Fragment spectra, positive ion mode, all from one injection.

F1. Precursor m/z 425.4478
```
116.0716[61],
123.0417[47],
392.3916[65],
406.4038[179],
407.4060[88],
408.4193[999] (C27H54NO+ loss of NH3),
409.4227[327],
410.4305[56],
423.4334[118],
425.4497[309] (C27H57N2O+ precursor)
```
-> Tentatively 9-amino-N-octadecylnonanamide, CCCCCCCCCCCCCCCCCCNC(=O)CCCCCCCCN or a related isomer (C27H56N2O, [M+H]+). Eluted at 501 s.

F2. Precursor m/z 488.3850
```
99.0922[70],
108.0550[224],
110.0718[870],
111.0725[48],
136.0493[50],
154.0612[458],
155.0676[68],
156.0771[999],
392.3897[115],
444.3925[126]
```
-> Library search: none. Formula: undetermined. Fragments with one fitting formula: 156.0771 C6H10N3O2+, 154.0612 C6H8N3O2+, 110.0718 C5H8N3+, 99.0922 C5H11N2+. Commonly read as 110.0718 (histidine immonium), though other structures fit. Eluted at 504 s.

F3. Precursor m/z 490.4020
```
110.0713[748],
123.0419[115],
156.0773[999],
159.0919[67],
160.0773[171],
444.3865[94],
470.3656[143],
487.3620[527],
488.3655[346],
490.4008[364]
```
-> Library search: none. Formula: undetermined. Fragments with one fitting formula: 159.0919 C10H11N2+, 156.0773 C6H10N3O2+, 110.0713 C5H8N3+. Commonly read as 110.0713 (histidine immonium), though other structures fit. Eluted at 514 s.

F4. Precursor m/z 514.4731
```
107.0593[76],
121.0764[78] (C7H9N2+),
163.1231[906] (C10H15N2+),
164.1268[88],
180.1500[753] (C10H18N3+),
181.1520[63],
514.4731[999] (C33H60N3O+ precursor)
```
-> Tentative composition C33H60N3O+. Eluted at 522 s.

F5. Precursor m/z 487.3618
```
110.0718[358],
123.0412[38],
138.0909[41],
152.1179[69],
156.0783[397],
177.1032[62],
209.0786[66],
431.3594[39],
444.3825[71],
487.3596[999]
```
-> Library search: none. Formula: undetermined. Fragments with one fitting formula: 152.1179 C8H14N3+, 110.0718 C5H8N3+. Commonly read as 110.0718 (histidine immonium), though other structures fit. Eluted at 522 s.

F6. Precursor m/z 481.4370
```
84.0812[999] (C5H10N+),
85.0846[69],
129.1024[97] (C6H13N2O+),
130.0863[440] (C6H12NO2+),
131.0898[44],
147.1119[246],
418.4059[82] (C28H52NO+ loss of CH5NO2),
419.4034[40],
481.4377[411] (C29H57N2O3+ precursor)
```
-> C29H57N2O3+; most likely C29H56N2O3 as [M+H]+. No structure assigned. Eluted at 526 s.

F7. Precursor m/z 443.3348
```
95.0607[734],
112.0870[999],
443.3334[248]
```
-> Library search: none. Tentative formulas, best first: C21H43N6O4+ (score 0.22, explains 70%). Fragments with one fitting formula: 112.0870 C5H10N3+, 95.0607 C5H7N2+. Eluted at 536 s.

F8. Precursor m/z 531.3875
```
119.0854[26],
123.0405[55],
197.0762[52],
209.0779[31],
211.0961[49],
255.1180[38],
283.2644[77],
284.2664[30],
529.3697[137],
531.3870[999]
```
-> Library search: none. Formula: undetermined. Fragments with one fitting formula: 119.0854 C9H11+. Eluted at 537 s.

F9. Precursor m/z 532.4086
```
137.0689[25] (C5H10N2NaO+),
138.0523[21] (C5H9NNaO2+),
152.0798[111] (C5H11N3NaO+),
153.0642[50] (C5H10N2NaO2+),
181.0586[32] (C6H10N2NaO3+),
198.0850[169] (C6H13N3NaO3+),
489.4046[25] (C28H54N2NaO3+ loss of HNCO),
515.3825[147] (C29H52N2NaO4+ loss of NH3),
516.3862[50],
532.4085[999] (C29H55N3NaO4+ precursor)
```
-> Tentatively the lipid FA 23:1 amide of citrulline (C29H55N3O4, [M+Na]+). Eluted at 540 s.

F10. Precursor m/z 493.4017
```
113.0713[415] (C5H9N2O+),
115.0870[464] (C5H11N2O+),
116.0708[150] (C5H10NO2+),
144.0818[185] (C10H10N+),
156.0786[204],
159.0772[999] (C6H11N2O3+),
160.0794[123],
335.3314[143] (C23H43O+ loss of C6H10N2O3),
465.4099[112],
493.4003[324] (C29H53N2O4+ precursor)
```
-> Tentative composition C29H53N2O4+. Another ion of the same compound would help confirm this. Eluted at 540 s.

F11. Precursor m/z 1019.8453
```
113.0713[53] (C5H9N2O+),
159.0769[535] (C6H11N2O3+),
335.3315[88] (C23H43O+),
493.4007[999],
494.4038[309],
495.4074[55],
510.4275[219] (C29H56N3O4+),
511.4305[64]
```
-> C58H111N6O8+; most likely C29H55N3O4 as [2M+H]+. No structure assigned. Another ion of the same compound would help confirm this. Eluted at 540 s.

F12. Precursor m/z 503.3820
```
123.0415[16] (C5H8NaO2+),
124.0380[21] (C4H7NNaO2+),
151.0476[82] (C5H8N2NaO2+),
152.0318[94] (C5H7NNaO3+),
169.0585[116] (C5H10N2NaO3+),
181.0822[9],
458.3620[13] (C27H49NNaO3+ loss of CH3NO),
486.3499[27],
501.3751[136],
503.3817[999]
```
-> Ion formula C28H52N2NaO4+; adduct and structure open. Likely class: Carboxylic acids and derivatives. Eluted at 543 s.

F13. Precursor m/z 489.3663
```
110.0713[30],
138.0167[47] (C4H5NNaO3+),
144.0808[40] (C10H10N+),
155.0428[530] (C4H8N2NaO3+),
156.0448[22],
156.0766[43],
472.3400[115] (C27H47NNaO4+ loss of NH3),
473.3464[33],
487.3613[199],
489.3660[999]
```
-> Tentatively the lipid FA 23:1 amide of asparagine (C27H50N2O4, [M+Na]+). Another ion of the same compound would help confirm this. Eluted at 546 s.

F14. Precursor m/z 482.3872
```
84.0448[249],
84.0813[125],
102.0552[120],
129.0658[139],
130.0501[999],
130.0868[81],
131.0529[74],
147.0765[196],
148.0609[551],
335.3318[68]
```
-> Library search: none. Formula: undetermined. Fragments with one fitting formula: 148.0609 C5H10NO4+, 147.0765 C5H11N2O3+, 130.0868 C6H12NO2+, 130.0501 C5H8NO3+, 129.0658 C5H9N2O2+, 102.0552 C4H8NO2+, 84.0813 C5H10N+, 84.0448 C4H6NO+. Commonly read as 84.0448 (glutamate or glutamine fragment), though other structures fit. Eluted at 549 s.

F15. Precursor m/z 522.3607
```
124.0374[36] (C4H7NNaO2+),
139.0246[39],
152.0329[39] (C5H7NNaO3+),
188.0353[204],
332.2224[24],
431.3367[55] (C28H47OS+ loss of H6NNaO3),
458.3612[489] (C27H49NNaO3+ loss of CH4OS),
459.3658[162],
460.3658[28],
522.3597[999] (C28H53NNaO4S+ precursor)
```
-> C28H53NNaO4S+; most likely C28H53NO4S as [M+Na]+. No structure assigned. Another ion of the same compound would help confirm this. Eluted at 551 s.

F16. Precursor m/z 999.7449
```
166.0536[999] (C5H12NO3S+),
167.0572[68],
168.0505[56],
436.3788[764] (C27H50NO3+),
437.3822[265],
482.3655[94],
500.3771[892] (C28H54NO4S+),
501.3810[299],
502.3759[98],
522.3589[72]
```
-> Tentative composition C56H107N2O8S2+. Another ion of the same compound would help confirm this. Eluted at 554 s.

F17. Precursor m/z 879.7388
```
106.0499[999] (C3H8NO3+),
335.3309[143] (C23H43O+),
422.3616[76],
440.3733[659] (C26H50NO4+),
441.3768[176]
```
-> Tentative composition C52H99N2O8+. Another ion of the same compound would help confirm this. Eluted at 559 s.

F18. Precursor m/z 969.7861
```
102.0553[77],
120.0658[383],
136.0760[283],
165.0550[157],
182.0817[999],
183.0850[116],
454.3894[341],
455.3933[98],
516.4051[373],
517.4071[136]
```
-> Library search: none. Formula: undetermined. Fragments with one fitting formula: 136.0760 C8H10NO+, 120.0658 C4H10NO3+, 102.0553 C4H8NO2+. Commonly read as 136.0760 (tyrosine immonium), though other structures fit. Eluted at 566 s.

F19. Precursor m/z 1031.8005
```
136.0758[323] (C8H10NO+),
165.0543[178] (C9H9O3+),
182.0815[999] (C9H12NO3+),
183.0842[97],
516.4045[275] (C32H54NO4+),
517.4086[95]
```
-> Tentative composition C64H107N2O8+. Another ion of the same compound would help confirm this. Eluted at 567 s.

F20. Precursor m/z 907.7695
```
102.0550[167] (C4H8NO2+),
120.0656[999] (C4H10NO3+),
121.0687[53],
335.3309[66] (C23H43O+),
436.3783[83] (C27H50NO3+),
454.3893[684] (C27H52NO4+),
455.3933[185]
```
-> Tentatively the lipid FA 23:1 amide of threonine (C27H51NO4, [2M+H]+). Another ion of the same compound would help confirm this. Eluted at 568 s.

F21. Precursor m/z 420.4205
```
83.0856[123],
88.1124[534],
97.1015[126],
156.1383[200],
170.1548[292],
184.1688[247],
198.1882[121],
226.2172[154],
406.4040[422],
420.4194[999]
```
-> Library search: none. Tentative formulas, best first: C28H54NO+ (score 0.75, explains 49%). The first would be C28H53NO as [M+H]+. If C28H54NO+: fragment formulas: 406.4040 C27H52NO+, 226.2172 C14H28NO+, 170.1548 C10H20NO+, 156.1383 C9H18NO+, 97.1015 C7H13+, 88.1124 C5H14N+, 83.0856 C6H11+. Eluted at 569 s.

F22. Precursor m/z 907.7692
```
102.0554[174] (C4H8NO2+),
120.0656[999] (C4H10NO3+),
121.0673[53],
335.3313[51] (C23H43O+),
408.3885[41],
436.3801[120] (C27H50NO3+),
454.3896[499] (C27H52NO4+),
455.3921[143]
```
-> Tentatively the lipid FA 23:1 amide of threonine (C27H51NO4, [2M+H]+). Another ion of the same compound would help confirm this. Eluted at 569 s.

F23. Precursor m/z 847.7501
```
86.0604[340] (C4H8NO+),
104.0709[191] (C4H10NO2+),
335.3314[65] (C23H43O+),
409.1848[57],
409.2170[79],
411.2017[65],
413.1797[52],
438.3946[999] (C27H52NO3+),
439.3970[328],
460.3781[51] (C29H50NO3+)
```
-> Probably FA 23:1 amide of alanine, C26H49NO3, as [2M+H]+. Another ion of the same compound would help confirm this. Eluted at 579 s.

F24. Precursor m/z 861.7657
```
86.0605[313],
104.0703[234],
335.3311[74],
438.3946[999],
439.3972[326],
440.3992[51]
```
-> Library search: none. Formula: undetermined. Fragments with one fitting formula: 104.0703 C4H10NO2+, 86.0605 C4H8NO+. Eluted at 580 s.

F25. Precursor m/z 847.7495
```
90.0553[919] (C3H8NO2+),
317.3211[62] (C23H41+),
335.3315[360] (C23H43O+),
336.3350[85],
378.3740[50] (C25H48NO+),
424.3796[999] (C26H50NO3+),
425.3828[290],
426.3863[44]
```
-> Probably FA 23:1 amide of alanine, C26H49NO3, as [2M+H]+. Another ion of the same compound would help confirm this. Eluted at 583 s.

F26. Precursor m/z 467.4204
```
86.0966[397] (C5H12N+),
95.0854[183] (C7H11+),
115.0858[205],
116.0706[999] (C5H10NO2+),
121.0627[228],
123.0411[418],
132.1030[671] (C6H14NO2+),
133.0970[320] (C5H13N2O2+),
134.0824[263] (C5H12NO3+),
467.4163[393] (C28H55N2O3+ precursor)
```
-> Tentative composition C28H55N2O3+. This scan alone may not settle the call. Eluted at 587 s.

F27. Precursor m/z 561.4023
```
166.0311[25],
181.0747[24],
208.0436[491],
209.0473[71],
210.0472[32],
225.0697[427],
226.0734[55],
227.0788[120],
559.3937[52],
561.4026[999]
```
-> Ion formula C34H54N2NaO3+; adduct and structure open. Another ion of the same compound would help confirm this. Eluted at 588 s.

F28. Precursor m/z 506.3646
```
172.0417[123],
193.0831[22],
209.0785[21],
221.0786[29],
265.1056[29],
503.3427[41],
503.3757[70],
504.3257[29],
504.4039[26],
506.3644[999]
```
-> Ion formula C28H53NNaO3S+; adduct and structure open. Another ion of the same compound would help confirm this. Eluted at 593 s.

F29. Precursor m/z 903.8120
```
116.0708[193] (C5H10NO2+),
118.0865[999] (C5H12NO2+),
119.0901[60],
335.3320[91] (C23H43O+),
406.4053[152] (C27H52NO+),
434.4000[83] (C28H52NO2+),
450.3953[488] (C28H52NO3+),
451.3988[173],
452.4108[923] (C28H54NO3+),
453.4147[271]
```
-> Tentative composition C56H107N2O6+. Another ion of the same compound would help confirm this. Eluted at 598 s.

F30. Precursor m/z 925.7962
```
116.0708[120] (C5H10NO2+),
121.0650[140] (C8H9O+),
138.0915[200] (C8H12NO+),
450.3947[242] (C28H52NO3+),
451.3979[174],
472.3789[769],
472.4135[999] (C29H55NNaO2+),
473.3821[352],
473.4170[452],
474.3913[319] (C28H53NNaO3+)
```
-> Tentatively the lipid FA 23:1 amide of valine (C28H53NO3, [2M+Na]+). Another ion of the same compound would help confirm this. Eluted at 600 s.

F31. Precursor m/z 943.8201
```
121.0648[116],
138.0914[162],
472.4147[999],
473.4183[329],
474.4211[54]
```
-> The ion at 472.4147 would be the monomer if this is a proton-bound dimer. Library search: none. Formula: undetermined. Fragments with one fitting formula: 138.0914 C8H12NO+, 121.0648 C8H9O+. Eluted at 601 s.

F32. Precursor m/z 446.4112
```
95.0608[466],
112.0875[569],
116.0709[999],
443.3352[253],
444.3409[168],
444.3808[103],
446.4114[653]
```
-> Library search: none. Formula: undetermined. Fragments with one fitting formula: 116.0709 C5H10NO2+, 112.0875 C5H10N3+, 95.0608 C5H7N2+. Eluted at 605 s.

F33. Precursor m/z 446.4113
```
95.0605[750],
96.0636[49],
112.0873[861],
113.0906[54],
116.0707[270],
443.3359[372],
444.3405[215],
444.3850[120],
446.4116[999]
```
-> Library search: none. Formula: undetermined. Fragments with one fitting formula: 116.0707 C5H10NO2+, 112.0873 C5H10N3+, 95.0605 C5H7N2+. Eluted at 609 s.

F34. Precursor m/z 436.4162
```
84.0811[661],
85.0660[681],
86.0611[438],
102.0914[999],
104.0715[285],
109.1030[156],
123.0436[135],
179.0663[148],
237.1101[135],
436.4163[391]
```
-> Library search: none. Formula: undetermined. Fragments with one fitting formula: 102.0914 C5H12NO+, 84.0811 C5H10N+. Commonly read as 84.0811 (lysine or pipecolate immonium), though other structures fit. Eluted at 610 s.

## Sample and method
MS platform: maXis
Material: synthetic N-acyl amide mixture from C23:1 fatty acid
Method: LC-MS/MS positive mode, maXis Q-ToF
Run type: standard
Dataset: Synthetic mixtures of acyl amides
